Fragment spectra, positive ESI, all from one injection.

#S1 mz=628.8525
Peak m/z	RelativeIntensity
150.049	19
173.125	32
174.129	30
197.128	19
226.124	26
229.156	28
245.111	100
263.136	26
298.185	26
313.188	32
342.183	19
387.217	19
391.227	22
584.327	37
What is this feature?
No annotation. Observed at 4.7 min.

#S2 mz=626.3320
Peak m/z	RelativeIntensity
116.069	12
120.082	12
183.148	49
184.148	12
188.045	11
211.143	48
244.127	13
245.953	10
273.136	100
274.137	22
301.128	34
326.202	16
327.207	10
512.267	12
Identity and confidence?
Likely formula C31H43N7O7 ([M+H]+, ion C31H44N7O7+). This scan alone may not settle the call. Estimated probability 0.76. Observed at 4.9 min.
Assigned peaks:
- m/z 116.069 C5H10NO2+
- m/z 183.148 C10H19N2O+
- m/z 188.045 C9H6N3O2+
- m/z 211.143 C11H19N2O2+
- m/z 326.202 C11H28N5O6+

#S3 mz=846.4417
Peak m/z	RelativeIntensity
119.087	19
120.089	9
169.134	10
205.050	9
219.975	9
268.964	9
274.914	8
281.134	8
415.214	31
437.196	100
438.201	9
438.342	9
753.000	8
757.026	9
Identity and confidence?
Best ion formula, uncertain: C48H64NO12+. Another ion of the same compound would help confirm this. Estimated probability 0.66. Observed at 6.2 min.
Assigned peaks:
- m/z 205.050 C11H9O4+
- m/z 437.196 C26H29O6+
- m/z 438.342 C22H48NO7+

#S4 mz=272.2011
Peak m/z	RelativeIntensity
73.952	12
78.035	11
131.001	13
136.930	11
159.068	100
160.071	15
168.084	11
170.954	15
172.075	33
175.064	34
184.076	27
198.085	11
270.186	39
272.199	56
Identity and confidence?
Likely formula C18H25NO ([M+H]+, ion C18H26NO+). Observed at 6.3 min.

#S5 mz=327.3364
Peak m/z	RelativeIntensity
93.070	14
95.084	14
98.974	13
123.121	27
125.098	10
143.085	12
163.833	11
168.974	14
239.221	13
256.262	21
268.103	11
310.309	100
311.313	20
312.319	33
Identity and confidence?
Likely formula C20H42N2O ([M+H]+, ion C20H43N2O+). Observed at 6.8 min.

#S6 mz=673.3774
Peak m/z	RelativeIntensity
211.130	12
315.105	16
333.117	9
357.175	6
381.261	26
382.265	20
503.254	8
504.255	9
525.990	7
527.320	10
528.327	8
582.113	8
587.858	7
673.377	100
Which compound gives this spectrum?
Best ion formula, uncertain: C32H58NaO13+. Observed at 6.9 min.

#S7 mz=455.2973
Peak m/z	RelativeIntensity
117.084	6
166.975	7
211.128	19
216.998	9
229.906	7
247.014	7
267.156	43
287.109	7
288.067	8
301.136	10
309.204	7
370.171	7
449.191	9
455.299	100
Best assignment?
Best ion formula, uncertain: C23H44NaO7+. This scan alone may not settle the call. Observed at 7.5 min.

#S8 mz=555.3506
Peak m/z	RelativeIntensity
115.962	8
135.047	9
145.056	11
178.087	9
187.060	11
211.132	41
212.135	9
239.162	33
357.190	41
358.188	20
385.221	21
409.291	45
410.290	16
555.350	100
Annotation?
Best ion formula, uncertain: C28H52NaO9+. This scan alone may not settle the call. Estimated probability 0.82. Observed at 8.2 min.
Assigned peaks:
- m/z 187.060 C8H11O5+
- m/z 357.190 C18H29O7+
- m/z 409.291 C22H42NaO5+
- m/z 555.350 precursor

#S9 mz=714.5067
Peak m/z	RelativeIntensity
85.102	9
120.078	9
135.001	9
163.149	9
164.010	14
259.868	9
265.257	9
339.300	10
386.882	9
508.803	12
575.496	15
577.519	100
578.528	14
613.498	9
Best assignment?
Best ion formula, uncertain: C39H73NO8P+. This scan alone may not settle the call. Estimated probability 0.72. Observed at 8.3 min.
Assigned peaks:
- m/z 85.102 C6H13+
- m/z 164.010 C4H7NO4P+
- m/z 577.519 C37H69O4+

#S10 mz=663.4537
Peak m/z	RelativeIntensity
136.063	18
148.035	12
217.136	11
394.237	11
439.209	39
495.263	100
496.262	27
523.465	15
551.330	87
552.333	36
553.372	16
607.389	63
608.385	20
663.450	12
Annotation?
[M+H]+ of C42H63O4P; best candidate, uncertain: Tris(2,4-di-tert-butylphenyl)phosphate, CC(C)(C)c1ccc(OP(=O)(Oc2ccc(C(C)(C)C)cc2C(C)(C)C)Oc2ccc(C(C)(C)C)cc2C(C)(C)C)c(C(C)(C)C)c1. Class: Organic phosphoric acids and derivatives. Estimated probability 0.54. Observed at 8.6 min.
Candidates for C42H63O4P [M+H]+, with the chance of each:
- Tris(2,4-di-tert-butylphenyl)phosphate, CC(C)(C)c1ccc(OP(=O)(Oc2ccc(C(C)(C)C)cc2C(C)(C)C)Oc2ccc(C(C)(C)C)cc2C(C)(C)C)c(C(C)(C)C)c1, p=0.54
- tris(2,6-ditert-butylphenyl) phosphate, CC(C)(C)c1cccc(C(C)(C)C)c1OP(=O)(Oc1c(C(C)(C)C)cccc1C(C)(C)C)Oc1c(C(C)(C)C)cccc1C(C)(C)C, p=0.05
- none of these, p=0.41
Assigned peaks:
- m/z 495.263 C30H40O4P+
- m/z 551.330 C34H48O4P+
- m/z 607.389 C38H56O4P+
- m/z 663.450 precursor

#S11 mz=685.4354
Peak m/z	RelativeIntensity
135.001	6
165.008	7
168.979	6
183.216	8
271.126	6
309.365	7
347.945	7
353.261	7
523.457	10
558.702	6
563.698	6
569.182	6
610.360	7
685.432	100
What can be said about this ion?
The ion is C42H63NaO4P+. Another ion of the same compound would help confirm this. Observed at 8.6 min.

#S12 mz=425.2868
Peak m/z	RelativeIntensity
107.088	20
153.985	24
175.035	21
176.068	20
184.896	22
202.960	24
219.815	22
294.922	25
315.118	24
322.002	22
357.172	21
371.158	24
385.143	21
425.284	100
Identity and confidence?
Best ion formula, uncertain: C22H42NaO6+. This scan alone may not settle the call. Much of the strong signal is not assigned to this ion. Observed at 8.6 min.

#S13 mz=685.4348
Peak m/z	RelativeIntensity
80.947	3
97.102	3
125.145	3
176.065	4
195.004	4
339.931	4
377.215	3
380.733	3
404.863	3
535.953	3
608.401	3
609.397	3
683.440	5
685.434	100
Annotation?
The ion is C42H63NaO4P+. Another ion of the same compound would help confirm this. Observed at 9.5 min.

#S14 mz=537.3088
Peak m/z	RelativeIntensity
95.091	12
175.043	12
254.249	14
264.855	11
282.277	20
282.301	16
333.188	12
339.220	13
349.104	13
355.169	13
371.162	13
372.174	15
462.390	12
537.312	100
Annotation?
Best ion formula, uncertain: C31H47NaO4P+. Another ion of the same compound would help confirm this. Much of the strong signal is not assigned to this ion. Observed at 9.6 min.

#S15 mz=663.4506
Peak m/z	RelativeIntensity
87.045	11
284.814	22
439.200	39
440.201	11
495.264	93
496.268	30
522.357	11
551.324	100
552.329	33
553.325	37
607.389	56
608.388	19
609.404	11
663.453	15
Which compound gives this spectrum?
Tentatively Tris(2,4-di-tert-butylphenyl)phosphate, CC(C)(C)c1ccc(OP(=O)(Oc2ccc(C(C)(C)C)cc2C(C)(C)C)Oc2ccc(C(C)(C)C)cc2C(C)(C)C)c(C(C)(C)C)c1 or a related isomer (C42H63O4P, [M+H]+). This scan alone may not settle the call. Estimated probability 0.54. Observed at 9.6 min.
Candidates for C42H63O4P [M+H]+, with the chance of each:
- Tris(2,4-di-tert-butylphenyl)phosphate, CC(C)(C)c1ccc(OP(=O)(Oc2ccc(C(C)(C)C)cc2C(C)(C)C)Oc2ccc(C(C)(C)C)cc2C(C)(C)C)c(C(C)(C)C)c1, p=0.42
- tris(2,6-ditert-butylphenyl) phosphate, CC(C)(C)c1cccc(C(C)(C)C)c1OP(=O)(Oc1c(C(C)(C)C)cccc1C(C)(C)C)Oc1c(C(C)(C)C)cccc1C(C)(C)C, p=0.07
- none of these, p=0.51
Assigned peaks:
- m/z 439.200 C26H32O4P+
- m/z 495.264 C30H40O4P+
- m/z 551.324 C34H48O4P+
- m/z 607.389 C38H56O4P+
- m/z 609.404 C38H58O4P+
- m/z 663.453 precursor

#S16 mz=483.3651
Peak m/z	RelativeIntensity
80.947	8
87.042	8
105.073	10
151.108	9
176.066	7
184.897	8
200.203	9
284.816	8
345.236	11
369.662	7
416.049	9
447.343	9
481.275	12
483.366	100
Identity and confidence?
Best ion formula, uncertain: C26H52NaO6+. Another ion of the same compound would help confirm this. Observed at 9.7 min.

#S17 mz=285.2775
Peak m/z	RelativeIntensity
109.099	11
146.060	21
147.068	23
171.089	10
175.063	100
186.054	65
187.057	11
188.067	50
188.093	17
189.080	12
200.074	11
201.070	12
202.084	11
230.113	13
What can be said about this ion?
Not annotated. Observed at 9.7 min.

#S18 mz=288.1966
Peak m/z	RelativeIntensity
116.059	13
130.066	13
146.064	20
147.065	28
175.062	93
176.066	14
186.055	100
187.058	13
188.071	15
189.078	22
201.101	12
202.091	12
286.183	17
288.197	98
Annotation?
The ion is C18H26NO2+. Observed at 10.1 min.

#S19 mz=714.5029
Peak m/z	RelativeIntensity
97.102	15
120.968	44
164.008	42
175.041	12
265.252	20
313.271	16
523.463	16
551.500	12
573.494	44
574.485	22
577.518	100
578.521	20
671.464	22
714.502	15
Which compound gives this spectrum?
Likely the lipid PE 32:0 (C37H74NO8P, [M+Na]+). Another ion of the same compound would help confirm this. Estimated probability 0.79. Observed at 10.1 min.
Assigned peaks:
- m/z 97.102 C7H13+
- m/z 120.968 C2H2O4P+
- m/z 164.008 C2H8NNaO4P+
- m/z 265.252 C18H33O+
- m/z 313.271 C19H37O3+
- m/z 574.485 C36H64NO4+
- m/z 671.464 C35H69NaO8P+
- m/z 714.502 precursor

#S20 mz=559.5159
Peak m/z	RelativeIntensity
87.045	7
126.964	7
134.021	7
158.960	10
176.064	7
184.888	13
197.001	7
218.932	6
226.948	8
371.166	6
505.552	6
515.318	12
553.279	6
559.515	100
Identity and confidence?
Best ion formula, uncertain: C34H68N2NaO2+. Another ion of the same compound would help confirm this. Observed at 10.6 min.

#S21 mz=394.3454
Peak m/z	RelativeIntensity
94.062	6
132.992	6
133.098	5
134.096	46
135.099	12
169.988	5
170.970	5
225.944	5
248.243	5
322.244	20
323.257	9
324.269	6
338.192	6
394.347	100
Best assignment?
[M+H]+ of C28H43N, probably DODPA, CC(C)(C)CC(C)(C)c1ccc(Nc2ccc(C(C)(C)CC(C)(C)C)cc2)cc1. Observed at 10.6 min.

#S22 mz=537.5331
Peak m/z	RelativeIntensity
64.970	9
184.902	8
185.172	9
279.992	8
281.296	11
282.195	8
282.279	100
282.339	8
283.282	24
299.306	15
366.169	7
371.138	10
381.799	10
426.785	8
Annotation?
Best ion formula, uncertain: C34H69N2O2+. Estimated probability 0.58. Observed at 10.6 min.
Candidates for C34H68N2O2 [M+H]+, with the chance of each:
- N-[2-(hexadecanoylamino)ethyl]hexadecanamide, CCCCCCCCCCCCCCCC(=O)NCCNC(=O)CCCCCCCCCCCCCCC, p=0.31
- none of these, p=0.69
Assigned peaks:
- m/z 281.296 C18H37N2+
- m/z 282.279 C18H36NO+
- m/z 299.306 C18H39N2O+

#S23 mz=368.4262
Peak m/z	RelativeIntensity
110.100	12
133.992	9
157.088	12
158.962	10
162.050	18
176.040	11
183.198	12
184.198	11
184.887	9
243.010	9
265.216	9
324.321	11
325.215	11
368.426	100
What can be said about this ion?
Best ion formula, uncertain: C25H54N+. This scan alone may not settle the call. Observed at 10.8 min.

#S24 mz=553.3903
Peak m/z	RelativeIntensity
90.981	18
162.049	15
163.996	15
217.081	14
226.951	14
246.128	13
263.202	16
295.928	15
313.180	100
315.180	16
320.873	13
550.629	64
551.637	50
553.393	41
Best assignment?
Best ion formula, uncertain: C33H54NaO5+. This scan alone may not settle the call. Much of the strong signal is not assigned to this ion. Observed at 10.9 min.

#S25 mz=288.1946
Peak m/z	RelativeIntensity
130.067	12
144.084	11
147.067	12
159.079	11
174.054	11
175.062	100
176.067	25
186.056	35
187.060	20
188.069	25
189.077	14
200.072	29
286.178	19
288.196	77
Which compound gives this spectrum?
Best ion formula, uncertain: C18H26NO2+. Class: Quinolines and derivatives. Estimated probability 0.84. Observed at 11.1 min.
Assigned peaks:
- m/z 159.079 C11H11O+
- m/z 174.054 C10H8NO2+
- m/z 188.069 C11H10NO2+
- m/z 288.196 precursor

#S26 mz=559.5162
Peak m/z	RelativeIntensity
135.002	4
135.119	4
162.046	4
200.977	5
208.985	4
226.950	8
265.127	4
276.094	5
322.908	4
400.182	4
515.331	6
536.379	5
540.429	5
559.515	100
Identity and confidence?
Best ion formula, uncertain: C34H68N2NaO2+. Another ion of the same compound would help confirm this. Observed at 11.2 min.

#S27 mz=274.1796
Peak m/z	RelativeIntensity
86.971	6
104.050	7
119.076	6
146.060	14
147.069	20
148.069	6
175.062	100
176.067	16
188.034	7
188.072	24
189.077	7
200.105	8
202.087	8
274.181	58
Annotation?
Likely formula C17H23NO2 ([M+H]+, ion C17H24NO2+). This scan alone may not settle the call. Estimated probability 0.91. Observed at 11.4 min.
Assigned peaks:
- m/z 104.050 C7H6N+
- m/z 146.060 C9H8NO+
- m/z 200.105 C13H14NO+
- m/z 202.087 C12H12NO2+
- m/z 274.181 precursor

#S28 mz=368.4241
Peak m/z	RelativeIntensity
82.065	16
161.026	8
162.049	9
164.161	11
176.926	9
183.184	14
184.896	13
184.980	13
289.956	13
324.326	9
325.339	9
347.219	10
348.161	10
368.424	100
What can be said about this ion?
Best ion formula, uncertain: C25H54N+. Observed at 11.4 min.

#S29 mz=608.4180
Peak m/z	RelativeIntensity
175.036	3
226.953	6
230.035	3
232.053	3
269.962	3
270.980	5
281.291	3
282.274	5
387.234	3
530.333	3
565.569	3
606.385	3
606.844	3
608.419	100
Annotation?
Best ion formula, uncertain: C36H60NNaO3P+. Another ion of the same compound would help confirm this. Observed at 11.8 min.

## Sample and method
Species named by the depositors: Homo sapiens
Instrument: maXis
Preparation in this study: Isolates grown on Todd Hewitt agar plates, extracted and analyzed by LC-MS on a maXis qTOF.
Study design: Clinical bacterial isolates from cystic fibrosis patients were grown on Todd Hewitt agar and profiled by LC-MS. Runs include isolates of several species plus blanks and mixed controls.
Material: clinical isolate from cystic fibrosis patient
Medium: Todd Hewitt agar
Data set: CF Strains Todd Hewitt Agar
Accession: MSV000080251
